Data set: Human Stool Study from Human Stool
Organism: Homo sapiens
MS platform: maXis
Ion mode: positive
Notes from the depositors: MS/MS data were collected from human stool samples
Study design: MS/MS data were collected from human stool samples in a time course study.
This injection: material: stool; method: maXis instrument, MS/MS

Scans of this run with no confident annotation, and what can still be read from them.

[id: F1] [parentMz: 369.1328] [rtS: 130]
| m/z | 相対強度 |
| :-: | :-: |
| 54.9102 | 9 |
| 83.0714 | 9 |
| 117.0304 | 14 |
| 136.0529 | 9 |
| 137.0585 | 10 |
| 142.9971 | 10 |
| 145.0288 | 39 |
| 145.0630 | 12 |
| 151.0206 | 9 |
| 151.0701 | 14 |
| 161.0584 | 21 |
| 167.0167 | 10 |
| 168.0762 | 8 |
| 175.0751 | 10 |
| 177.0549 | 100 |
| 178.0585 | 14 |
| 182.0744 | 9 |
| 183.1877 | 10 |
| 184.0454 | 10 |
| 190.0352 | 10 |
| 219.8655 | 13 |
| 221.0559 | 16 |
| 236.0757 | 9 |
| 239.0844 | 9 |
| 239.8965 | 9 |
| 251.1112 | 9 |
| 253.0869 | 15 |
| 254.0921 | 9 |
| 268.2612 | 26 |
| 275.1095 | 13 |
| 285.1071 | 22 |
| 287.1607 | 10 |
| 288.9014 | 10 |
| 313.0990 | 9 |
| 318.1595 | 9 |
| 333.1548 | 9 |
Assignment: C21H21O6+; most likely C21H20O6 as [M+H]+. No structure assigned.
Peaks: 137.0585 = C8H9O2+; 142.9971 = C5H3O5+; 145.0288 = C9H5O2+; 145.0630 = C10H9O+; 161.0584 = C10H9O2+; 175.0751 = C11H11O2+ (C10H10O4 lost); 177.0549 = C10H9O3+ (C11H12O3 lost); 239.0844 = C19H11+ (C2H10O6 lost); 253.0869 = C16H13O3+ (C5H8O3 lost); 275.1095 = C19H15O2+ (C2H6O4 lost)
Structure candidates for C21H20O6 [M+H]+, most likely first: COc1ccc(C=CC(=O)CC(=O)C=Cc2ccc(O)c(OC)c2)c(O)c1 (4%); COc1ccc(C=CC(=O)CC(=O)C=Cc2ccc(O)c(OC)c2)cc1O (4%); COc1ccc(C=CC(=O)CC(=O)C=Cc2cccc(O)c2OC)cc1O (3%); none of these (89%)

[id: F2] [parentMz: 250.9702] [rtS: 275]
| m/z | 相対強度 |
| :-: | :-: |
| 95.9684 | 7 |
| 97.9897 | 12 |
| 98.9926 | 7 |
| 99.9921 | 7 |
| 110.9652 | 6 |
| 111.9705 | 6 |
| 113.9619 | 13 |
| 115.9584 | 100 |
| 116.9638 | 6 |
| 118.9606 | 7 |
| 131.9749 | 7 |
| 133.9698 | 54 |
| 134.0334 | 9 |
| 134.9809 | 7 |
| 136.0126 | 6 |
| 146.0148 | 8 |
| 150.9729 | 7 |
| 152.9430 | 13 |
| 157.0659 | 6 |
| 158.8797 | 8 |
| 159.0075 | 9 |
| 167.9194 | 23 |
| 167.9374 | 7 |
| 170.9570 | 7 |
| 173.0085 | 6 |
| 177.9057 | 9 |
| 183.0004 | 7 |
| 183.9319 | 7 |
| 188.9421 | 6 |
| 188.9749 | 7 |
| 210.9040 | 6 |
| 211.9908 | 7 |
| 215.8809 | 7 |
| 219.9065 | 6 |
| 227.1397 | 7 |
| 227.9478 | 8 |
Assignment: Formula candidates: C7H8ClN2O2S2+, score 0.18. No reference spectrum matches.

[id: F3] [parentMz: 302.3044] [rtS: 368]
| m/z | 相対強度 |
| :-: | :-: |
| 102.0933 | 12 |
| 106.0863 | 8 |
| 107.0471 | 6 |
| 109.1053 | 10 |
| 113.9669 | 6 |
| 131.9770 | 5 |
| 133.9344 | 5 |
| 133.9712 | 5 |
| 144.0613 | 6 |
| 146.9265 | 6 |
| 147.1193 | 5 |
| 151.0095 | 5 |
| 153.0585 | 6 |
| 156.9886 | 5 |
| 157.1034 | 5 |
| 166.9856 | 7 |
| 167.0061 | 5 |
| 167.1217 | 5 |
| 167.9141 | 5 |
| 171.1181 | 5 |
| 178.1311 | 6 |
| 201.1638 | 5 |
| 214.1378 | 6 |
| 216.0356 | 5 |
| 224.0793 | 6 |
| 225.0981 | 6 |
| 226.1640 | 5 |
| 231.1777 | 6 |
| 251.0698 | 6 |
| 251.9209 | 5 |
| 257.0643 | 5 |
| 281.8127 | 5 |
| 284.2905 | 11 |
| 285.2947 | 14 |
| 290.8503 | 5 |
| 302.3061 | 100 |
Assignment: Ion formula probably C18H40NO2+.

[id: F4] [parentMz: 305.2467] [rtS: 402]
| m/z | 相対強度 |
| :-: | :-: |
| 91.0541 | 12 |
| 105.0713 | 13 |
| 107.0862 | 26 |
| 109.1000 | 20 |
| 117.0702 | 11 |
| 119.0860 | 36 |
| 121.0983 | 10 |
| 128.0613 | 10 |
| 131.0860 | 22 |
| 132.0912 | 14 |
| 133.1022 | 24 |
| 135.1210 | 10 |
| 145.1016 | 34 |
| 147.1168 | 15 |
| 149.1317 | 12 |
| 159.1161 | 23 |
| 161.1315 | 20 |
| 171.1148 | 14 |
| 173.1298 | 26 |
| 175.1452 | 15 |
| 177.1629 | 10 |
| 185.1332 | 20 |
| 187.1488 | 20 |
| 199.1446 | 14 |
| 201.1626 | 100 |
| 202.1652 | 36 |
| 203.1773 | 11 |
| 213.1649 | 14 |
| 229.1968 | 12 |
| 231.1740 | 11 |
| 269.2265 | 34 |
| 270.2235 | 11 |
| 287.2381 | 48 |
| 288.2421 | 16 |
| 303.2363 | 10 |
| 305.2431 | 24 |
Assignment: C20H33O2+; most likely C20H32O2 as [M+H]+. No structure assigned.
Peaks: 91.0541 = C7H7+; 105.0713 = C8H9+; 107.0862 = C8H11+ (C12H22O2 lost); 109.1000 = C8H13+ (C12H20O2 lost); 117.0702 = C9H9+ (C11H24O2 lost); 119.0860 = C9H11+ (C11H22O2 lost); 131.0860 = C10H11+ (C10H22O2 lost); 133.1022 = C10H13+ (C10H20O2 lost); 145.1016 = C11H13+ (C9H20O2 lost); 147.1168 = C11H15+ (C9H18O2 lost); 149.1317 = C11H17+ (C9H16O2 lost); 159.1161 = C12H15+ (C8H18O2 lost); 161.1315 = C12H17+ (C8H16O2 lost); 177.1629 = C13H21+ (C7H12O2 lost); 187.1488 = C14H19+ (C6H14O2 lost); 201.1626 = C15H21+ (C5H12O2 lost); 203.1773 = C15H23+ (C5H10O2 lost); 229.1968 = C17H25+ (C3H8O2 lost); 231.1740 = C16H23O+ (C4H10O lost); 269.2265 = C20H29+ (2 H2O lost); 287.2381 = C20H31O+ (H2O lost)
Structure candidates for C20H32O2 [M+H]+, most likely first: mestanolone, CC12CCC(=O)CC1CCC1C2CCC2(C)C1CCC2(C)O (15%); C=CC1(C)CCC2C(C)(CCC3C(C)(C)C(=O)CCC23C)O1 (6%); none of these (79%)

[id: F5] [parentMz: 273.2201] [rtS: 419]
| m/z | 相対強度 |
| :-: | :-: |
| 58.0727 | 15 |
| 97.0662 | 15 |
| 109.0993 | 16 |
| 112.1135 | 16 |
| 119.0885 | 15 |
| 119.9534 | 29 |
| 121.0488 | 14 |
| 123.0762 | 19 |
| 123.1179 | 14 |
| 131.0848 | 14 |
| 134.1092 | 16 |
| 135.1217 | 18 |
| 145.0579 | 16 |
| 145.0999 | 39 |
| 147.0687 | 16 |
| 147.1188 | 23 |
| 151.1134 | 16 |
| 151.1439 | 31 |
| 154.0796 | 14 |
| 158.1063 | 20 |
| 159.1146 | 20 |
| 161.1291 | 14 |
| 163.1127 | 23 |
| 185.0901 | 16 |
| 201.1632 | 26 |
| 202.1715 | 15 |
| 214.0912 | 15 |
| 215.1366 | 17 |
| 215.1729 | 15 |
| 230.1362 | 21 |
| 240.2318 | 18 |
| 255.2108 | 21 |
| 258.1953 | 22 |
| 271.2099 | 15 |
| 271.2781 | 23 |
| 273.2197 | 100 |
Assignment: The ion is C19H29O+. Some main peaks are unassigned, so the spectrum may be mixed.

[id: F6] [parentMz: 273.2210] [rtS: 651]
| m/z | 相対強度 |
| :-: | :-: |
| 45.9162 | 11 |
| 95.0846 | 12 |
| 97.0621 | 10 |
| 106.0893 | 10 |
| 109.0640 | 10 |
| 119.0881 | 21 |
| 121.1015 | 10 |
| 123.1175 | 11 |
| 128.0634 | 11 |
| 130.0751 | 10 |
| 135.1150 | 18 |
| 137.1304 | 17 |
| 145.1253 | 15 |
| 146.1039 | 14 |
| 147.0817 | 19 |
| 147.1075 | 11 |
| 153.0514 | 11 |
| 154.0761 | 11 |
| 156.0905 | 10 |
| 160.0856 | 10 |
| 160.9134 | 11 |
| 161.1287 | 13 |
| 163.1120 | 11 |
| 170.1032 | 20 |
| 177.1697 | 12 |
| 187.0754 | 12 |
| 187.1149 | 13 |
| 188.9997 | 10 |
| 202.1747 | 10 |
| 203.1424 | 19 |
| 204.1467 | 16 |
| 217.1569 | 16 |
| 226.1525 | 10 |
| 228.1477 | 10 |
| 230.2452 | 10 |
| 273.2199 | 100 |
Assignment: Ion formula probably C19H29O+. A better scan would help confirm this.

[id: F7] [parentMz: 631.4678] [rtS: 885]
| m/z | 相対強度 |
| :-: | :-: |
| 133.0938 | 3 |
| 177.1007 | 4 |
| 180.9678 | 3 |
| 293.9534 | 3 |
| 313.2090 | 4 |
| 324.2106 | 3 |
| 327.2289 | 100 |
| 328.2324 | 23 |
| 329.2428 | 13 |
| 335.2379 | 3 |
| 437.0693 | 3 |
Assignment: Ion formula probably C40H64NaO4+. A better scan would help confirm this.
Peaks: 329.2428 = C20H34NaO2+

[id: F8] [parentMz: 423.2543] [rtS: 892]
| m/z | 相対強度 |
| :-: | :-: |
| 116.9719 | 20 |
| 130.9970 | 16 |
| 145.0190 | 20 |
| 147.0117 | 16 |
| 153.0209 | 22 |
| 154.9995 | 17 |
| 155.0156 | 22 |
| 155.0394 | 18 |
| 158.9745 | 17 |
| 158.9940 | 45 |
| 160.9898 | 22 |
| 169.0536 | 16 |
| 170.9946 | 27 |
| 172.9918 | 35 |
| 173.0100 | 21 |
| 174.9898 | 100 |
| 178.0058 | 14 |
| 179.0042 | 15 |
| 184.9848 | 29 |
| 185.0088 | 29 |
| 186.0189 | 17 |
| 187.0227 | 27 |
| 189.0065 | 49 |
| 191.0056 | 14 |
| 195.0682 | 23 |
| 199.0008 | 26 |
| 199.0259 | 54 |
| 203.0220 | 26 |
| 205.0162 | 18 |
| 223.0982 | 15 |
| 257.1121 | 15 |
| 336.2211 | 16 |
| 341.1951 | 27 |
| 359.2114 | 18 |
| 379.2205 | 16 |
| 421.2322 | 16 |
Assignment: Formula: undetermined. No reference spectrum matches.
